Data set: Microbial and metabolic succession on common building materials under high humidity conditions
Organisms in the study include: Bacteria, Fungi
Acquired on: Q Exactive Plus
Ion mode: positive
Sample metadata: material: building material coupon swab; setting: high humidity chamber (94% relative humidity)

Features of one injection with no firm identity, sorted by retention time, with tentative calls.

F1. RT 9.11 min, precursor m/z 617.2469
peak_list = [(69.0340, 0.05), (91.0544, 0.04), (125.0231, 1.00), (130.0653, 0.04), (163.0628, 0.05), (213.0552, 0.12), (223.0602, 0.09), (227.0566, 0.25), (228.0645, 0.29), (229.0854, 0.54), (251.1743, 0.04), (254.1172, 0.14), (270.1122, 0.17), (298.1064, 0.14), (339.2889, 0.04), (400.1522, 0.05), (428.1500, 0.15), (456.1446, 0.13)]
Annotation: Fragments with one fitting formula: 125.0231 C6H5O3+. Candidate ion formulas, none certain: C34H37N2O9+ 0.19.

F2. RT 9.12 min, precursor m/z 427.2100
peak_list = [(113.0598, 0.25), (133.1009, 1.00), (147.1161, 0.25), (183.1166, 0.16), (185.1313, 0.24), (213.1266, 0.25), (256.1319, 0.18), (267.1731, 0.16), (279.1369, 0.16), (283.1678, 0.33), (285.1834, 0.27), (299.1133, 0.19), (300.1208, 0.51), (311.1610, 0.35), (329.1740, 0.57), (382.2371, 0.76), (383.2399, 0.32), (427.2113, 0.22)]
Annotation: Ion C25H31O6+, likely [M+H]+ of C25H30O6; structure open. Estimated probability 0.87.
Ranked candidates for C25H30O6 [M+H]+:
- Isoaustinone, C=C1C2(C)CC3=C(C)C4(C=CC(=O)OC4(C)C)CCC3(C)C13C(=O)OC(C)C3(O)C2=O: 0.43
- none of these: 0.57

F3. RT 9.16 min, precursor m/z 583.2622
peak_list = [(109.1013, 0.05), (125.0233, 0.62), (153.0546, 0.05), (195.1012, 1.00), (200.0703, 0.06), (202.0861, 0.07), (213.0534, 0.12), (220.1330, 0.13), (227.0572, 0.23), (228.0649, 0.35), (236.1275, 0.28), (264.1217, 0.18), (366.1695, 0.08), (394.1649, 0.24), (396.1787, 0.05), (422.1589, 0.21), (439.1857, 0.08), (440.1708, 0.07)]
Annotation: Fragments with one fitting formula: 125.0233 C6H5O3+, 109.1013 C8H13+. Candidate ion formulas, none certain: C31H39N2O9+ 0.18.

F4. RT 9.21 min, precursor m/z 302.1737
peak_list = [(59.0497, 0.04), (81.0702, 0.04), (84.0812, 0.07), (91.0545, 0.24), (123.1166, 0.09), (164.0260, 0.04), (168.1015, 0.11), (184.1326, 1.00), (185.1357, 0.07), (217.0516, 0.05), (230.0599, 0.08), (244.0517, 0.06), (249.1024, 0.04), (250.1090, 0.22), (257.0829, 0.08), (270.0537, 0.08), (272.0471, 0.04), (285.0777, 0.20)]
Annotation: Ion C18H24NO3+, likely [M+H]+ of C18H23NO3; structure open. Estimated probability 0.79.

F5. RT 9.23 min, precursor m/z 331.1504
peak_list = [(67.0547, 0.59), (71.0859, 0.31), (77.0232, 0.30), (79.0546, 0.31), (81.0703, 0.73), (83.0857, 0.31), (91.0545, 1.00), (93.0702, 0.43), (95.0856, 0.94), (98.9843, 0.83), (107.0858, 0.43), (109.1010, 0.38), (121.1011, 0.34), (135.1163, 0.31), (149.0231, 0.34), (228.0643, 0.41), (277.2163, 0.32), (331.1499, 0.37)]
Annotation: Tentative composition C17H24NaO5+. Estimated probability 0.81.

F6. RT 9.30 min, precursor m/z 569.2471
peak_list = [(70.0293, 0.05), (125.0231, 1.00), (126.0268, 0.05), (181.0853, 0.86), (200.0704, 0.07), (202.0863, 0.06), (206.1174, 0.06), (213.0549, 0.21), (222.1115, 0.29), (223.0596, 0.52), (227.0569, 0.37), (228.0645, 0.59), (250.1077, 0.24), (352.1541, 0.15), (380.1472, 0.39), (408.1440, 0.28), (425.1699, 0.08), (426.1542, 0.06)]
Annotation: Fragments with one fitting formula: 125.0231 C6H5O3+, 70.0293 C3H4NO+. Candidate ion formulas, none certain: C30H37N2O9+ 0.23.

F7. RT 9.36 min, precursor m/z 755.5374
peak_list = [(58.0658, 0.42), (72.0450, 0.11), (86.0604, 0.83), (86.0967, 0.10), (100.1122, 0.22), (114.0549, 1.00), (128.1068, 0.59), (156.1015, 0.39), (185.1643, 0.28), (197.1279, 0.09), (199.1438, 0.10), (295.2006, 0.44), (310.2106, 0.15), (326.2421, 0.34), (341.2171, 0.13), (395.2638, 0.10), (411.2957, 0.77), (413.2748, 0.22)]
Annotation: Likely Ternatin, CCC(C)C1NC(=O)C(C(O)C(C)C)NC(=O)C(C)N(C)C(=O)C(C)N(C)C(=O)C(CC(C)C)NC(=O)C(CC(C)C)N(C)C(=O)C(C)N(C)C1=O or a close isomer (C37H67N7O8, [M+NH4]+). Class: Carboxylic acids and derivatives. Estimated probability 0.75.
Ranked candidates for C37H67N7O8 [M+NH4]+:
- Ternatin, CCC(C)C1NC(=O)C(C(O)C(C)C)NC(=O)C(C)N(C)C(=O)C(C)N(C)C(=O)C(CC(C)C)NC(=O)C(CC(C)C)N(C)C(=O)C(C)N(C)C1=O: 0.42
- none of these: 0.58

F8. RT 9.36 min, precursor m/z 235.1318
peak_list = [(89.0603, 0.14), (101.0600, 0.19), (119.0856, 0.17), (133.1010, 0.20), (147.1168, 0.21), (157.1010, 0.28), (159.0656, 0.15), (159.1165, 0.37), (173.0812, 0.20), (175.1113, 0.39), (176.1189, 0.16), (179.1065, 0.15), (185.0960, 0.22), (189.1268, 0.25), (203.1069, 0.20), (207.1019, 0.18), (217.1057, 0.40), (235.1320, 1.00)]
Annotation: Precursor loses C2H4 to 207.1019, CH4O to 203.1069, CH2O2 to 189.1268, C2H4O2 to 175.1113. Ion formula C14H19O3+; adduct and structure open. Estimated probability 0.99.

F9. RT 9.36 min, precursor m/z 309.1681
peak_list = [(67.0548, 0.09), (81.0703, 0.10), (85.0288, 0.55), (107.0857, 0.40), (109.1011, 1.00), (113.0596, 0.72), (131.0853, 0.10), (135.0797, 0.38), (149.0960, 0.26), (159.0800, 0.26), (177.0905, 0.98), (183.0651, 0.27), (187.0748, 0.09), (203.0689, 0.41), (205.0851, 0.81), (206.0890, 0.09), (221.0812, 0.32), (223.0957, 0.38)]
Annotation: Ion C17H25O5+, likely [M+H]+ of C17H24O5; structure open. Estimated probability 0.78.
Ranked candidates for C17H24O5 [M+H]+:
- CCC=CC=CC1(C)OC(OC)=C(C(=O)CC(C)OC)C1=O: 0.07
- CCOC(=O)C1C(=O)CC2CC34CC1CC3(C2)OC(C)(C)O4: 0.06
- CCOC(=O)C1CC2CC34CC(CC3(C2)OC(C)(C)O4)C1=O: 0.06
- none of these: 0.81

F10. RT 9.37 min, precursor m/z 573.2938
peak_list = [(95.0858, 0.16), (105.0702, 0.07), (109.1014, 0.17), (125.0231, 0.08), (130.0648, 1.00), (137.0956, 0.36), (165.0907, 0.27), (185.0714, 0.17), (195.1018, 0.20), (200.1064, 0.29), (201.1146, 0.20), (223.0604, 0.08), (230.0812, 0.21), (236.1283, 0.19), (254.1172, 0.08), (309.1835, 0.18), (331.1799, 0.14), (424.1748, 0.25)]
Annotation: Fragments with one fitting formula: 130.0648 C9H8N+, 109.1014 C8H13+, 95.0858 C7H11+. Possible markers: 130.0648 (indole methylene). Candidate ion formulas, none certain: C34H41N2O6+ 0.18.

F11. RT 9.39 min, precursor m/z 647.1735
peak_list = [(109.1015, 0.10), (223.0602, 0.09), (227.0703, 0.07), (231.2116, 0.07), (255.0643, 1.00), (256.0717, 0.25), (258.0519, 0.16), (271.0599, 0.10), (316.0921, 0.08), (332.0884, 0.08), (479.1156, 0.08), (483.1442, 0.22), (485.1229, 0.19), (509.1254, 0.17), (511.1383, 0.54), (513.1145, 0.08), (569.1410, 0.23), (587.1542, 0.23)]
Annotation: Precursor loses C2H4O2 to 587.1542, C6H10O5 to 485.1229. Tentative composition C34H31O13+. Estimated probability 0.51.

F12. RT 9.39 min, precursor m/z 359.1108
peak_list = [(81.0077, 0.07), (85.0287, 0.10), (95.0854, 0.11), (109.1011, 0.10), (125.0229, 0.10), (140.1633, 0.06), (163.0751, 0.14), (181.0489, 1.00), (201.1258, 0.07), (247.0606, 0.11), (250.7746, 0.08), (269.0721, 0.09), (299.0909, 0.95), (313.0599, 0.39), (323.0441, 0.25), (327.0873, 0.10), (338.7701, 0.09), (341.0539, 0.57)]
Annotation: Precursor loses C2H4O2 to 299.0909. Tentative composition C19H19O7+. Estimated probability 0.83.

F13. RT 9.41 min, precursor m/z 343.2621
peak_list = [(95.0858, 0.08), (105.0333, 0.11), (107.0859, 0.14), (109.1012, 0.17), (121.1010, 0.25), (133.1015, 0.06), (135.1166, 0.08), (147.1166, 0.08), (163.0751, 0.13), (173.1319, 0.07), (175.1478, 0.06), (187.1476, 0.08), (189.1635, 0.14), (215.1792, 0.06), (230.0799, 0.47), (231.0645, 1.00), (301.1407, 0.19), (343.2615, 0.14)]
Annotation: Fragments with one fitting formula: 121.1010 C9H13+, 109.1012 C8H13+, 107.0859 C8H11+.

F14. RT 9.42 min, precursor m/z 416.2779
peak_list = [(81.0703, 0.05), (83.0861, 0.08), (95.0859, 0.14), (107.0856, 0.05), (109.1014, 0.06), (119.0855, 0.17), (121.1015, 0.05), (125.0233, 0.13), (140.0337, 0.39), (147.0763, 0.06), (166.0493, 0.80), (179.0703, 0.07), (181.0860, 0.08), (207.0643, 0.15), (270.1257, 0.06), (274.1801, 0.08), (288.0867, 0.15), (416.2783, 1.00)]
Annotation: Tentative composition C25H38NO4+. Estimated probability 0.87.

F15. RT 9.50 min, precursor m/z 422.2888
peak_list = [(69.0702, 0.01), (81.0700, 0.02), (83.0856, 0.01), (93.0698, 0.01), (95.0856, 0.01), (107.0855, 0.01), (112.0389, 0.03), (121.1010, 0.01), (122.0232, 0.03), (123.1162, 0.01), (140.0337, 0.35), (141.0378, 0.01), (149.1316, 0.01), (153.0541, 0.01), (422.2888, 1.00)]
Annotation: Ion C24H40NO5+, likely [M+H]+ of C24H39NO5; structure open. Estimated probability 0.85.
